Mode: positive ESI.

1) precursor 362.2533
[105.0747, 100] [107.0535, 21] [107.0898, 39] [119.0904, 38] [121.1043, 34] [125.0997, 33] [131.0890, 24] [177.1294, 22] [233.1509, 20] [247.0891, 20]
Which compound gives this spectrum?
Ion formula probably C18H36NO6+. Another ion of the same compound would help confirm this. Some main peaks are unassigned, so the spectrum may be mixed. Observed at 5.3 min.

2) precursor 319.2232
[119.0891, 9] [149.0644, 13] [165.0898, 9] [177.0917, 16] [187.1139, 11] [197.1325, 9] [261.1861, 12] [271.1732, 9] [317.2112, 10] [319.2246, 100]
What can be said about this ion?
Ion formula probably C18H32NaO3+. Another ion of the same compound would help confirm this. Observed at 6.6 min.

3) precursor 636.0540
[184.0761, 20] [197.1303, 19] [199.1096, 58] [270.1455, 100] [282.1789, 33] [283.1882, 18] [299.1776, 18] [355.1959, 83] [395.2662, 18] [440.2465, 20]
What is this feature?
Formula: undetermined. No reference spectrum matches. Observed at 6.7 min.

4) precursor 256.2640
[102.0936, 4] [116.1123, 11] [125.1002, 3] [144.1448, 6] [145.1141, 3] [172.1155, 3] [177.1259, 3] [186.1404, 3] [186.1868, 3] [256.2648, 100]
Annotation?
Ion formula probably C16H34NO+. A better scan would help confirm this. Observed at 7.2 min.

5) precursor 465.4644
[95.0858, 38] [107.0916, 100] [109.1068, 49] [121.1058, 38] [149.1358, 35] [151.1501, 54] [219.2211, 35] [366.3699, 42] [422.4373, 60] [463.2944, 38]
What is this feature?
Fragments with one fitting formula: 95.0858 C7H11+. Formula: undetermined. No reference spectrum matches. Observed at 8.9 min.

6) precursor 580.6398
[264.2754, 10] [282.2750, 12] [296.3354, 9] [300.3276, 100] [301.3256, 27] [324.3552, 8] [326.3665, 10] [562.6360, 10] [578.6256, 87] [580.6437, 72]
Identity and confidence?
Mass differences fit H2O to 562.6360. Ion formula probably C39H82NO+. A better scan would help confirm this. Observed at 10.1 min.

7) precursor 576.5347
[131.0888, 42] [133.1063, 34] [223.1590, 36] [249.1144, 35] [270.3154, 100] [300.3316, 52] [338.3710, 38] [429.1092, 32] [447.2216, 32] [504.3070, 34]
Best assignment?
A weak lead: Cer 37:2;O3, C37H71NO4, [M+H-H2O]+. Observed at 10.7 min.

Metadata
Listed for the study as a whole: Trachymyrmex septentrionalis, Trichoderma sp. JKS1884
Instrument: maXis
Material: fungus garden
Time: day 0
Extract: dichloromethane:methanol 2:1
Treatment: untreated (dry)
Title: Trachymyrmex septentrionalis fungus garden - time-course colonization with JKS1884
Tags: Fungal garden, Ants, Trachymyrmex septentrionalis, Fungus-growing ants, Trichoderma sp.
